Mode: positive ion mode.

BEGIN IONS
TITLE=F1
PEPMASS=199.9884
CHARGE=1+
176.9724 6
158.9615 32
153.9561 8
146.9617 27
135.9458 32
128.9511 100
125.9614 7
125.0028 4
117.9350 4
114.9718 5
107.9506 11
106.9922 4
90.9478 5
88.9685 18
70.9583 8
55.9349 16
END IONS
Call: Likely inorganic or metal-containing ion. Retention time: 4.1 min.

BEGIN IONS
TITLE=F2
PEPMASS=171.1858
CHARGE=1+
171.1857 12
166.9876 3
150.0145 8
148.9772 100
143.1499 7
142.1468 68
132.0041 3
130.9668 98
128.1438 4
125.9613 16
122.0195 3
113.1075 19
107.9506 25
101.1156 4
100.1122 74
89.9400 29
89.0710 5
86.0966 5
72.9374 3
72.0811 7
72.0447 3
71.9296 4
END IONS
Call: Composition C10H23N2+; not identified further. This scan alone may not settle the call. Much of the strong signal is not assigned to this ion. Retention time: 4.2 min.

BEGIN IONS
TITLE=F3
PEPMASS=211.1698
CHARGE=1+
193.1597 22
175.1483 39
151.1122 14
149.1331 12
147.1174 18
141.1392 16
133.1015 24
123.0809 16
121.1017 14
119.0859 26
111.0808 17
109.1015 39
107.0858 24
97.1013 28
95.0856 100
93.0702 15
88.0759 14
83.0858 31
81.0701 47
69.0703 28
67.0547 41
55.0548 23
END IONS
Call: Likely the lipid FA 13:1;O (C13H24O3, [M+H-H2O]+). Retention time: 4.2 min.
Peaks:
m/z 193.1597 C13H21O+
m/z 175.1483 C13H19+
m/z 151.1122 C10H15O+
m/z 149.1331 C11H17+
m/z 147.1174 C11H15+
m/z 133.1015 C10H13+
m/z 123.0809 C8H11O+
m/z 121.1017 C9H13+
m/z 111.0808 C7H11O+
m/z 109.1015 C8H13+
m/z 107.0858 C8H11+
m/z 97.1013 C7H13+
m/z 95.0856 C7H11+
m/z 93.0702 C7H9+
m/z 83.0858 C6H11+
m/z 81.0701 C6H9+
m/z 69.0703 C5H9+
m/z 67.0547 C5H7+
m/z 55.0548 C4H7+

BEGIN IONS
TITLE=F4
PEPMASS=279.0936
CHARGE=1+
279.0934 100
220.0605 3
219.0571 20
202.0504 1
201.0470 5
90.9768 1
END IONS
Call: Tentative composition C18H16OP+. Retention time: 4.2 min.

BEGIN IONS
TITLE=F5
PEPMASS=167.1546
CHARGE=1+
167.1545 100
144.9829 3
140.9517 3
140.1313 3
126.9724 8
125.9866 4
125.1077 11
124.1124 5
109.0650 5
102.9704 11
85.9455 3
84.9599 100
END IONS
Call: Tentative composition C10H19N2+. The call may need more than this one scan. Retention time: 4.2 min.

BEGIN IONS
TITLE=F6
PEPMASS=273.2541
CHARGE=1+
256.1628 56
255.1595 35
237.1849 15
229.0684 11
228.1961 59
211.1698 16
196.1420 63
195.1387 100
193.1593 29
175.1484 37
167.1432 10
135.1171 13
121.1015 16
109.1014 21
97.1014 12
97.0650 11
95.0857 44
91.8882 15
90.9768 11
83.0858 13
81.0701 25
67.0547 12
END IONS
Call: Tentative composition C15H33N2O2+. The call may need more than this one scan. Much of the strong signal is not assigned to this ion. Retention time: 4.2 min.

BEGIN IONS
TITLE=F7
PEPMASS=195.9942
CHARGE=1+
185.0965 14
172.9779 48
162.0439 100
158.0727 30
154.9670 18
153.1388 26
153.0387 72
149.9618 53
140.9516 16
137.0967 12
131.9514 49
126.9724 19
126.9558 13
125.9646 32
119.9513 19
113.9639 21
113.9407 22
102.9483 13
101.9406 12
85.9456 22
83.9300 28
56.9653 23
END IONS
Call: Likely inorganic or metal-containing ion. Retention time: 4.2 min.

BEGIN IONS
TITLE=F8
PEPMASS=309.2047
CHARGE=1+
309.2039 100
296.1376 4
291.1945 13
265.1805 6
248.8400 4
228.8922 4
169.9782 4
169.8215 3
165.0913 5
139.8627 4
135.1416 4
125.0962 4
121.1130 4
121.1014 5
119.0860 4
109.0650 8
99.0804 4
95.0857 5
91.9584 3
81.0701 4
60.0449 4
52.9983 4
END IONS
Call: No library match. Formula: undetermined. Neutral losses: H2O to 291.1945. By mass alone: 125.0962 C8H13O+, 121.1014 C9H13+, 119.0860 C9H11+, 109.0650 C7H9O+, 99.0804 C6H11O+, 95.0857 C7H11+, 81.0701 C6H9+, 60.0449 C2H6NO+. Retention time: 4.2 min.

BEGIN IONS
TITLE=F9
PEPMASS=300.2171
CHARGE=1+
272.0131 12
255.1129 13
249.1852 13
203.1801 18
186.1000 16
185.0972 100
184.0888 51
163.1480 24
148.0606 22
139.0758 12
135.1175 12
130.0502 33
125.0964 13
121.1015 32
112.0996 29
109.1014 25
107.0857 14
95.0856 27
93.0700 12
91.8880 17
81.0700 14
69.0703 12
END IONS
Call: Tentative composition C16H30NO4+. Retention time: 4.2 min.
Peaks:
m/z 203.1801 C15H23+
m/z 163.1480 C12H19+
m/z 139.0758 C8H11O2+
m/z 135.1175 C10H15+
m/z 125.0964 C8H13O+
m/z 121.1015 C9H13+
m/z 109.1014 C8H13+
m/z 107.0857 C8H11+
m/z 95.0856 C7H11+
m/z 93.0700 C7H9+
m/z 81.0700 C6H9+
m/z 69.0703 C5H9+

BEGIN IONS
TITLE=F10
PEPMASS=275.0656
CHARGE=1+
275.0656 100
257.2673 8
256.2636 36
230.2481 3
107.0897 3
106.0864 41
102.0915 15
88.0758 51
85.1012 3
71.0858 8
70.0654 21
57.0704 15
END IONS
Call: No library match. Formula: undetermined. By mass alone: 106.0864 C4H12NO2+, 88.0758 C4H10NO+, 71.0858 C5H11+, 70.0654 C4H8N+, 57.0704 C4H9+. Retention time: 4.2 min.

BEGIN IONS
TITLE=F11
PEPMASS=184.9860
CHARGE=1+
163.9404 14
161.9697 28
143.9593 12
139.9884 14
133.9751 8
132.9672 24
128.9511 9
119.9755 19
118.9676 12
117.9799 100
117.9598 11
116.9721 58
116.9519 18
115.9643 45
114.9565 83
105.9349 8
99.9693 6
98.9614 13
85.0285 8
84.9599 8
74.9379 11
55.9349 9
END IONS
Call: Likely inorganic or metal-containing ion. Retention time: 4.3 min.

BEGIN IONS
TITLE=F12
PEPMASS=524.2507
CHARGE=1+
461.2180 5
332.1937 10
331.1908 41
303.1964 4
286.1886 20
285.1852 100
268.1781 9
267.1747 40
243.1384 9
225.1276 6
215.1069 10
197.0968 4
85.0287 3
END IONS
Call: Likely formula C26H34O10 ([M+NH4]+, ion C26H38NO10+). Likely class: Prenol lipids. Retention time: 4.3 min.
Peaks:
m/z 461.2180 C25H33O8+
m/z 331.1908 C20H27O4+
m/z 303.1964 C19H27O3+
m/z 285.1852 C19H25O2+
m/z 267.1747 C19H23O+
m/z 243.1384 C16H19O2+
m/z 225.1276 C16H17O+
m/z 215.1069 C14H15O2+

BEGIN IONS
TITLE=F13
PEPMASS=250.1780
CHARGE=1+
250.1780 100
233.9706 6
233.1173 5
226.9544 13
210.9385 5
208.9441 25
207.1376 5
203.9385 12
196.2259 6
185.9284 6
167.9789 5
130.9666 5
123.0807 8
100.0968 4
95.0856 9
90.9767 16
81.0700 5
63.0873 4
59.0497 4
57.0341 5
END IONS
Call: Composition C13H25NNaO2+; not identified further. Another ion of the same compound would help confirm this. Retention time: 4.3 min.

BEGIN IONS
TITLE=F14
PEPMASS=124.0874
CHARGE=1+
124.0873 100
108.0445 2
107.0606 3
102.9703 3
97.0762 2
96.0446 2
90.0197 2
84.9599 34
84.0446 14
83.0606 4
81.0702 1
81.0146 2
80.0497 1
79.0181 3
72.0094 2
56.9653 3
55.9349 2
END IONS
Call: Tentative composition C6H10N3+. The call may need more than this one scan. Retention time: 4.3 min.

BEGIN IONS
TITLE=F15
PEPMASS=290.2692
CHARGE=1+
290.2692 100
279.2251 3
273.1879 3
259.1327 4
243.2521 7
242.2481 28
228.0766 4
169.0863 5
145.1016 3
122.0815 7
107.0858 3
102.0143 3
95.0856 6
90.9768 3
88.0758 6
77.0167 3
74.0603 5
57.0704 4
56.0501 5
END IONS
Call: Likely formula C16H35NO3 ([M+H]+, ion C16H36NO3+). Retention time: 4.3 min.
Peaks:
m/z 290.2692 precursor
m/z 242.2481 C15H32NO+
m/z 122.0815 C4H12NO3+
m/z 107.0858 C8H11+
m/z 95.0856 C7H11+
m/z 88.0758 C4H10NO+
m/z 74.0603 C3H8NO+
m/z 57.0704 C4H9+
m/z 56.0501 C3H6N+

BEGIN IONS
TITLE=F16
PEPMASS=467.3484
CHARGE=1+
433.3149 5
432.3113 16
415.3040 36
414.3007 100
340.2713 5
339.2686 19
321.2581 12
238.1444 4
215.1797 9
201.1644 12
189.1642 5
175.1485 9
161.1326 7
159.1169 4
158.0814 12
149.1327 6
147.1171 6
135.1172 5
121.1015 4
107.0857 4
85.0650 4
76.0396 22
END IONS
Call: Likely Glycoursodeoxycholic acid, CC(CCC(=O)NCC(=O)O)C1CCC2C3C(O)CC4CC(O)CCC4(C)C3CCC12C or a close isomer (C26H43NO5, [M+NH4]+). Likely class: Steroids and steroid derivatives. Retention time: 4.4 min.
Peaks:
m/z 432.3113 C26H42NO4+
m/z 414.3007 C26H40NO3+
m/z 339.2686 C24H35O+
m/z 321.2581 C24H33+
m/z 215.1797 C16H23+
m/z 201.1644 C15H21+
m/z 189.1642 C14H21+
m/z 175.1485 C13H19+
m/z 161.1326 C12H17+
m/z 158.0814 C7H12NO3+
m/z 149.1327 C11H17+
m/z 147.1171 C11H15+
m/z 135.1172 C10H15+
m/z 121.1015 C9H13+
m/z 85.0650 C5H9O+
m/z 76.0396 C2H6NO2+

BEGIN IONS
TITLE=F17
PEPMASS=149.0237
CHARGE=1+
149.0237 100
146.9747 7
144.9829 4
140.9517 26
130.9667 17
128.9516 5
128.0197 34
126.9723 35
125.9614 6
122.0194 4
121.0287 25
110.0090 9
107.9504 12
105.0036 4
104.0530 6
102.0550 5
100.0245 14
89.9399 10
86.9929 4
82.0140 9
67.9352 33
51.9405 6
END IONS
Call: Tentative composition C8H5O3+. This scan alone may not settle the call. Much of the strong signal is not assigned to this ion. Retention time: 4.4 min.

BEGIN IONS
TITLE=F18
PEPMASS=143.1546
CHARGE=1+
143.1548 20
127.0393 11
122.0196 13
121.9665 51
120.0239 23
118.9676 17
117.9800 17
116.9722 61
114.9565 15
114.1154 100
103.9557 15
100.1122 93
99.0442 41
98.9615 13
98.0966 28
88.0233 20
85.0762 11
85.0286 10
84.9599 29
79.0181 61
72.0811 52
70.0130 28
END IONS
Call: Tentative composition C8H19N2+. Much of the strong signal is not assigned to this ion. Retention time: 4.4 min.

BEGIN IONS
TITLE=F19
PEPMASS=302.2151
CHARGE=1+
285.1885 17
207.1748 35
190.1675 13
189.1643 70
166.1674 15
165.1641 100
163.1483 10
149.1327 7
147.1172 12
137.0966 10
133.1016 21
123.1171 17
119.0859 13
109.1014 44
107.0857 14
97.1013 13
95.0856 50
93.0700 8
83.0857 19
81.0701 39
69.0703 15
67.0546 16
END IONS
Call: Tentative composition C16H32NO2S+. Retention time: 4.4 min.
Peaks:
m/z 285.1885 C16H29O2S+
m/z 207.1748 C14H23O+
m/z 189.1643 C14H21+
m/z 165.1641 C12H21+
m/z 163.1483 C12H19+
m/z 149.1327 C11H17+
m/z 147.1172 C11H15+
m/z 137.0966 C9H13O+
m/z 133.1016 C10H13+
m/z 123.1171 C9H15+
m/z 119.0859 C9H11+
m/z 109.1014 C8H13+
m/z 107.0857 C8H11+
m/z 97.1013 C7H13+
m/z 95.0856 C7H11+
m/z 93.0700 C7H9+
m/z 83.0857 C6H11+
m/z 81.0701 C6H9+
m/z 69.0703 C5H9+
m/z 67.0546 C5H7+

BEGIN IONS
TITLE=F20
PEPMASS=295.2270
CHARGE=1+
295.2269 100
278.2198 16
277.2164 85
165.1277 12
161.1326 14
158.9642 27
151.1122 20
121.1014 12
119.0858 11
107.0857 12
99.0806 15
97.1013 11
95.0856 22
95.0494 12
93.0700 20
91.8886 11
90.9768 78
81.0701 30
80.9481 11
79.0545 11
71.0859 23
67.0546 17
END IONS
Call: Likely formula C18H30O3 ([M+H]+, ion C18H31O3+). Retention time: 4.4 min.
Peaks:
m/z 295.2269 precursor
m/z 277.2164 C18H29O2+
m/z 165.1277 C11H17O+
m/z 161.1326 C12H17+
m/z 151.1122 C10H15O+
m/z 121.1014 C9H13+
m/z 119.0858 C9H11+
m/z 107.0857 C8H11+
m/z 99.0806 C6H11O+
m/z 97.1013 C7H13+
m/z 95.0856 C7H11+
m/z 95.0494 C6H7O+
m/z 93.0700 C7H9+
m/z 81.0701 C6H9+
m/z 79.0545 C6H7+
m/z 71.0859 C5H11+
m/z 67.0546 C5H7+

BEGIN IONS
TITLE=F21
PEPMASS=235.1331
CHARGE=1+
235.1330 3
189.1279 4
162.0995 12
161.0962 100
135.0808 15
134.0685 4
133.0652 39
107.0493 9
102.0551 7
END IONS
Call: Likely formula C14H18O3 ([M+H]+, ion C14H19O3+). Retention time: 4.4 min.
Peaks:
m/z 235.1330 precursor
m/z 161.0962 C11H13O+
m/z 135.0808 C9H11O+
m/z 133.0652 C9H9O+
m/z 107.0493 C7H7O+

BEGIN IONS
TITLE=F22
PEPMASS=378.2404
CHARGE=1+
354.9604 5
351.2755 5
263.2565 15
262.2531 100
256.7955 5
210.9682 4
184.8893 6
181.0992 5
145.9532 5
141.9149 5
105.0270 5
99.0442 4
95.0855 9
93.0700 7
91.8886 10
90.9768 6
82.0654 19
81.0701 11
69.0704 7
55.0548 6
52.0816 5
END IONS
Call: Composition C18H37NO5P+; not identified further. This scan alone may not settle the call. Much of the strong signal is not assigned to this ion. Retention time: 4.4 min.

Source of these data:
Source: Homo sapiens
Mass spectrometer: Q Exactive
Study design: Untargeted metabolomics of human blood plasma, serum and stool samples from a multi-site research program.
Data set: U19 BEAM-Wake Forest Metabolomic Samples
